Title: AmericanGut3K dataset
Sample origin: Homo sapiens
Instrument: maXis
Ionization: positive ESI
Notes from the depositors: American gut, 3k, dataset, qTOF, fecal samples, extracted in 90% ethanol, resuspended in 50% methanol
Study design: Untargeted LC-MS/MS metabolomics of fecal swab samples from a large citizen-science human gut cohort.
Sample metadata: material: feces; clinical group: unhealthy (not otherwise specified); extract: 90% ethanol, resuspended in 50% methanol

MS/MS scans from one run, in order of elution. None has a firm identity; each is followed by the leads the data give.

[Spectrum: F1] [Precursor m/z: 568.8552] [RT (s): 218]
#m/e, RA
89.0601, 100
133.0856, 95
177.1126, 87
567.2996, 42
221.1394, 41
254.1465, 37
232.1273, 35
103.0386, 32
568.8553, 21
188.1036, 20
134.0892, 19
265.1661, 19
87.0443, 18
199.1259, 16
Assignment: Small ions: 103.0386 C4H7O3+, 89.0601 C4H9O2+, 87.0443 C4H7O2+.

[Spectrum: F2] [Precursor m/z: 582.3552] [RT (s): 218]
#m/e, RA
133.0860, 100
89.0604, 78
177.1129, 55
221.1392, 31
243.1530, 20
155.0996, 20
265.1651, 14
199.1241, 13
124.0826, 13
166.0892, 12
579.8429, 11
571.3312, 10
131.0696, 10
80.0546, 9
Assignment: Small ions: 89.0604 C4H9O2+.

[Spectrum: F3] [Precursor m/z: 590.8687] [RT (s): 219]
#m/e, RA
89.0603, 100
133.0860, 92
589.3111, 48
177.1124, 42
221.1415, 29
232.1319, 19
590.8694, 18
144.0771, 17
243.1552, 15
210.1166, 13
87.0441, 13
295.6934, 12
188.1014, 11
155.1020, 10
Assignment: Small ions: 89.0603 C4H9O2+, 87.0441 C4H7O2+.

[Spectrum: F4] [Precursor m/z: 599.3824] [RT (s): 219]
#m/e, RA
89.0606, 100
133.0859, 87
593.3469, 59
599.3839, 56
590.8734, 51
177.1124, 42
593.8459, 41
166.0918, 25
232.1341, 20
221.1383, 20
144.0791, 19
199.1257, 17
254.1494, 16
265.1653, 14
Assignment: No confident match or formula.

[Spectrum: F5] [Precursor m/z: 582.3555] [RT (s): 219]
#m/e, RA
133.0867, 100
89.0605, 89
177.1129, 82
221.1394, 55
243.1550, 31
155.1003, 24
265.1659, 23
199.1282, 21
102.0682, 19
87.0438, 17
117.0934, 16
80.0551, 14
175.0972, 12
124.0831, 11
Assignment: Small ions: 89.0605 C4H9O2+, 87.0438 C4H7O2+.

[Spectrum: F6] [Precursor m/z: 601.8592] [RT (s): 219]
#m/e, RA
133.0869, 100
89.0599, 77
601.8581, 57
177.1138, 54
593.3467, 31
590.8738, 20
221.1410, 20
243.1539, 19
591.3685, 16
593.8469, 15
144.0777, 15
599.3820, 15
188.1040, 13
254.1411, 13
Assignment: Small ions: 89.0599 C4H9O2+.

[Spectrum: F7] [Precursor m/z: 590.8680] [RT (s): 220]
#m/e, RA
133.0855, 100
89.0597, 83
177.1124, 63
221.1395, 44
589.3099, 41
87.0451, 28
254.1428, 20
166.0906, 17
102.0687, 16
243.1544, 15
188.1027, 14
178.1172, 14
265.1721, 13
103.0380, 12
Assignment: Small ions: 103.0380 C4H7O3+, 89.0597 C4H9O2+.

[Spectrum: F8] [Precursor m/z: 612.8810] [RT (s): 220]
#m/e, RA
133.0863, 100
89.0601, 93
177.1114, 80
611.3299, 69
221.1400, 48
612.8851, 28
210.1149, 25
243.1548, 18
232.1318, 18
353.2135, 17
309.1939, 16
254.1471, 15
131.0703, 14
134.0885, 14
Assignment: Small ions: 131.0703 C6H11O3+, 89.0601 C4H9O2+.

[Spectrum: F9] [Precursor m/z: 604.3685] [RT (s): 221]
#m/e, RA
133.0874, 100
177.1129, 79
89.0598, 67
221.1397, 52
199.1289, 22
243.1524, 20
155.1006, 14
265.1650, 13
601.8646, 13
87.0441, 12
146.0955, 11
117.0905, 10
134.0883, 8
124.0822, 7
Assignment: Ion formula probably C30H54NO11+. This scan alone may not settle the call.
Peaks:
  87.0441 = C4H7O2+
  89.0598 = C4H9O2+
  117.0905 = C6H13O2+
  146.0955 = C10H12N+
  177.1129 = C8H17O4+
  221.1397 = C13H19NO2+•
  265.1650 = C12H25O6+

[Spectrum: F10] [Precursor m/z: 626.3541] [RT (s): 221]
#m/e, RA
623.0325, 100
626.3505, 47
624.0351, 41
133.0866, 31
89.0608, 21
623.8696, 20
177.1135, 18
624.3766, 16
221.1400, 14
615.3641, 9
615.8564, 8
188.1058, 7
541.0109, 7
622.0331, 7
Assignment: Ion formula probably C30H53NNaO11+. This ion alone may not settle the call. Much of the strong signal is not assigned to this ion.

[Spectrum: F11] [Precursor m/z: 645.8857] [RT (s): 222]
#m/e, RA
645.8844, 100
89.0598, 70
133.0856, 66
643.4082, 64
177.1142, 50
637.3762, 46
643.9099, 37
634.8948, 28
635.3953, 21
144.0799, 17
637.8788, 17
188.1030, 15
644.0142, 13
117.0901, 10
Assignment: Small ions: 144.0799 C10H10N+, 89.0598 C4H9O2+.

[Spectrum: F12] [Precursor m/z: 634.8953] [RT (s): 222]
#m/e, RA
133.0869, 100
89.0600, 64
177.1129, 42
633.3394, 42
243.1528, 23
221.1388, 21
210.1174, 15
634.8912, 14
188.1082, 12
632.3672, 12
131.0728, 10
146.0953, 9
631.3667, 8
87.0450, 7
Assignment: Small ions: 146.0953 C10H12N+, 89.0600 C4H9O2+.

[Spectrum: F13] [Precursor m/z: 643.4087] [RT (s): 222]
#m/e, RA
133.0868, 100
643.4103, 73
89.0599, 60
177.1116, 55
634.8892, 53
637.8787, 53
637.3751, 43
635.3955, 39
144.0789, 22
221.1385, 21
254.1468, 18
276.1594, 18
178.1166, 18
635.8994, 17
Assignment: Small ions: 89.0599 C4H9O2+.

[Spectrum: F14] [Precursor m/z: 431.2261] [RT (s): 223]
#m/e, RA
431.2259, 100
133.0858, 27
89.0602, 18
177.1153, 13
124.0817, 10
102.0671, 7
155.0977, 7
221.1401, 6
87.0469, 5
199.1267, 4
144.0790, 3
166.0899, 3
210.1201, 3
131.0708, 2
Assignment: Ion formula probably C19H36NaO9+. This ion alone may not settle the call.

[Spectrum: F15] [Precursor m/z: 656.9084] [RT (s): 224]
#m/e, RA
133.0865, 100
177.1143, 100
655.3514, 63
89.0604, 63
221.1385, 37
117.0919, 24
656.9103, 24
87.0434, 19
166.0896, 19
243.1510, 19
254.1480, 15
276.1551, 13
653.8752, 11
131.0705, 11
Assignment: Small ions: 131.0705 C6H11O3+, 89.0604 C4H9O2+, 87.0434 C4H7O2+.

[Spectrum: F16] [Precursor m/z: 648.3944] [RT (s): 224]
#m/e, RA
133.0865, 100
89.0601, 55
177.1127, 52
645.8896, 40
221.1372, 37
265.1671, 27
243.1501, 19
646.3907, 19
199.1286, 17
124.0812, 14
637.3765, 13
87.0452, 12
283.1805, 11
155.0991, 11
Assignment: Ion formula probably C32H58NO12+. This scan alone may not settle the call.
Peaks:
  89.0601 = C4H9O2+
  177.1127 = C8H17O4+
  221.1372 = C10H21O5+
  265.1671 = C15H23NO3+•

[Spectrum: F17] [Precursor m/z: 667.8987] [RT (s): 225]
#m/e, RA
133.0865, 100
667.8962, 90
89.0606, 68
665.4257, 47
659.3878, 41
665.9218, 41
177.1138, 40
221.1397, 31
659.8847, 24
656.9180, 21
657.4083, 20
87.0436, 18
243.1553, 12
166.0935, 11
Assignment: Small ions: 87.0436 C4H7O2+.

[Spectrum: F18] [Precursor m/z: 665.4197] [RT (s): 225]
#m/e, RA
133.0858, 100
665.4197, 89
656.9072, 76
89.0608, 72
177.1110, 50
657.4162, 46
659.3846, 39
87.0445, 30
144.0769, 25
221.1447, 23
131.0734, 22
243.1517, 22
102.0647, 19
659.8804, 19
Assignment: Ion formula probably C32H66KO11+. This scan alone may not settle the call.

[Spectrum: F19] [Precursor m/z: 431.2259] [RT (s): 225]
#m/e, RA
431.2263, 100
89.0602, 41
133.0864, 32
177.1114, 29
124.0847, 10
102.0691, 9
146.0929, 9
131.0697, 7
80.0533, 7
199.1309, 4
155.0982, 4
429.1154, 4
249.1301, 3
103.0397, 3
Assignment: C19H36NaO9+; most likely C19H36O9 as [M+Na]+. No structure assigned. This ion alone may not settle the call.
Peaks:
  89.0602 = C4H9O2+
  103.0397 = C4H7O3+
  131.0697 = C6H11O3+
  177.1114 = C8H17O4+
  199.1309 = C9H20NaO3+
  431.2263 = C19H36NaO9+ precursor

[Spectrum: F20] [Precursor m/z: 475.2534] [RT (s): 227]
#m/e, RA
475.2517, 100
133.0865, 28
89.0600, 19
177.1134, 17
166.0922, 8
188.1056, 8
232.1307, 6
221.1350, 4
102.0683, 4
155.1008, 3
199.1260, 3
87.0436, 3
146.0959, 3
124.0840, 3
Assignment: Small ions: 146.0959 C10H12N+, 89.0600 C4H9O2+, 87.0436 C4H7O2+.

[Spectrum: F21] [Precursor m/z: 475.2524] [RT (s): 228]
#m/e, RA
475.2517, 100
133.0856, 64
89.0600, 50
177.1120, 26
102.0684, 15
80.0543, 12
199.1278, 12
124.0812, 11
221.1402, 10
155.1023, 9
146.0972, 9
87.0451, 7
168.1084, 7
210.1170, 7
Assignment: Ion formula probably C21H40NaO10+. This ion alone may not settle the call.
Peaks:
  89.0600 = C4H9O2+
  177.1120 = C8H17O4+
  475.2517 = C21H40NaO10+ precursor

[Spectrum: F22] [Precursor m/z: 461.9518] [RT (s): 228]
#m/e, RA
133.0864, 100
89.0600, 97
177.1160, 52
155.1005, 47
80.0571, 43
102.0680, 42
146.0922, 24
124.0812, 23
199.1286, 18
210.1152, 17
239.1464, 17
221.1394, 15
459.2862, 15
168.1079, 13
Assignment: Small ions: 89.0600 C4H9O2+.

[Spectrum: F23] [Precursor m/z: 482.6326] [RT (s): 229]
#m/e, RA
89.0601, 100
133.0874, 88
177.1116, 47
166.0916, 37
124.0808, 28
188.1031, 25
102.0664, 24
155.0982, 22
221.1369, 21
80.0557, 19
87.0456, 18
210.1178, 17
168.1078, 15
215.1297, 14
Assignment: Small ions: 89.0601 C4H9O2+.

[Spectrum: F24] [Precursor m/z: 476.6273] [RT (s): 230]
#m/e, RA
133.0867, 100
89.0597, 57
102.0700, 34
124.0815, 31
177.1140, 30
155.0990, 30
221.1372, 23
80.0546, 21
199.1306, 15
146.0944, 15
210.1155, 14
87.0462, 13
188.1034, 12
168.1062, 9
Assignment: Small ions: 89.0597 C4H9O2+.

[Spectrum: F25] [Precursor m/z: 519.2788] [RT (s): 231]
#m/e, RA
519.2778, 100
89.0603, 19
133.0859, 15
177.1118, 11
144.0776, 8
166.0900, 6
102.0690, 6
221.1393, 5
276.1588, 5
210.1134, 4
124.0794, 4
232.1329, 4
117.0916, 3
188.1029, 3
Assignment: C25H43O11+; most likely C25H42O11 as [M+H]+. No structure assigned. This scan alone may not settle the call.
Peaks:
  89.0603 = C4H9O2+
  117.0916 = C6H13O2+
  177.1118 = C8H17O4+
  519.2778 = C25H43O11+ precursor
Chance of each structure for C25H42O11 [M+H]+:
  O=Cc1ccc(OCCOCCOCCOCCOCCOCCOCCOCCOCCO)cc1 0.17
  other 0.83

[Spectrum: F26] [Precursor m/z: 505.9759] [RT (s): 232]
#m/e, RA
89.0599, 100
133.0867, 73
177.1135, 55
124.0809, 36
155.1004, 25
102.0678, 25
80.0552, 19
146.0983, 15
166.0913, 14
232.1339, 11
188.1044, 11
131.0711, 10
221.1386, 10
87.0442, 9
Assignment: Small ions: 89.0599 C4H9O2+, 87.0442 C4H7O2+.

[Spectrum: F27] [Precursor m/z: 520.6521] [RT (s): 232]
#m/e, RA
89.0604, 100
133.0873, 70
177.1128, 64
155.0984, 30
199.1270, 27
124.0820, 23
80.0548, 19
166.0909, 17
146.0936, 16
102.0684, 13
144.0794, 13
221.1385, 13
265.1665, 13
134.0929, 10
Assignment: Small ions: 89.0604 C4H9O2+.

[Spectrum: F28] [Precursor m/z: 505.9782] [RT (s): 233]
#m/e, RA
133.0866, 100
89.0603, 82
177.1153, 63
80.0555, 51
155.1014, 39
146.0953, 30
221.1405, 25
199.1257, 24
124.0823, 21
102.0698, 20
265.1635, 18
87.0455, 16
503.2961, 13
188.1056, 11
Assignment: Small ions: 146.0953 C10H12N+, 89.0603 C4H9O2+.

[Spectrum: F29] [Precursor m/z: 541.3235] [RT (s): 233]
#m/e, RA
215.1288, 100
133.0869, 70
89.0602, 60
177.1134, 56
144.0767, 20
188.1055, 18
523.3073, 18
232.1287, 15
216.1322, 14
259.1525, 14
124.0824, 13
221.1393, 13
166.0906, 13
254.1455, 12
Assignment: Ion formula probably C25H49O12+. This scan alone may not settle the call.
